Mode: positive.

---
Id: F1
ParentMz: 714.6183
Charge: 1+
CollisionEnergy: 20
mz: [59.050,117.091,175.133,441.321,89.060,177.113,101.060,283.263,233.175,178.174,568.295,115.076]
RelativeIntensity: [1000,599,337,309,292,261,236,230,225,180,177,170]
label: ["C3H7O+","C6H13O2+",null,null,null,null,"C5H9O2+","C18H35O2+",null,null,null,"C6H11O2+"]
ID: Best ion formula, uncertain: C47H81NNaO2+. This ion alone may not settle the call. Estimated probability 0.84. Eluted at 23.3 min.

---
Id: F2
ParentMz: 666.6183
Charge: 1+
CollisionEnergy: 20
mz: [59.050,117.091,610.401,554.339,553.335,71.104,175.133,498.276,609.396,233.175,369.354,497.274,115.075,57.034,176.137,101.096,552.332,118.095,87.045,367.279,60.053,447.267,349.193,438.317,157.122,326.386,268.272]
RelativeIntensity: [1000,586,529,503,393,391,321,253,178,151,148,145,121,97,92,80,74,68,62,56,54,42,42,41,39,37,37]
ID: Ion formula C45H80NO2+; adduct and structure open. This scan alone may not settle the call. Some main peaks are unassigned, so the spectrum may be mixed. Eluted at 23.3 min.

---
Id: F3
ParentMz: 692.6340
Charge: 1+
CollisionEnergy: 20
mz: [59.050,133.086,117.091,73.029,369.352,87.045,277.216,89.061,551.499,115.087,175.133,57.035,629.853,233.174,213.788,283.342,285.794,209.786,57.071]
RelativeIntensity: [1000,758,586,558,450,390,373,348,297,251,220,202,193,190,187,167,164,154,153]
label: ["C3H7O+",null,"C6H13O2+","C3H5O2+","C27H45+","C4H7O2+","C18H29O2+",null,null,null,null,"C3H5O+",null,null,null,null,null,null,"C4H9+"]
ID: C47H82NO2+; most likely C47H78O2 as [M+NH4]+. No structure assigned. Estimated probability 0.85. Eluted at 23.3 min.
Structure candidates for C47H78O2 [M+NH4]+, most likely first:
- CCCCCC=CCC=CCC=CCC=CCCCC(=O)OC1CCC2(C)C(CCC3C2CCC2(C)C(C(C)CCCC(C)C)CCC32)C1 0.30
- CCCCCC=CCC=CCC=CCCCCC(=O)OC1CCC2(C)C(=CCC3C2CCC2(C)C(C(C)CCC(CC)C(C)C)CCC32)C1 0.06
- CCC=CCC=CCC=CCCCCCCCCC(=O)OC1CCC2(C)C(=CCC3C2CCC2(C)C(C(C)CCC(C)C(C)C)CCC32)C1 0.06
- none of these 0.58

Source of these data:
Sample origin: Homo sapiens
MS platform: Thermo Q Exactive Plus Orbitrap
Run details: clinical group: obese; material: adipose tissue; depot location: Visceral
Data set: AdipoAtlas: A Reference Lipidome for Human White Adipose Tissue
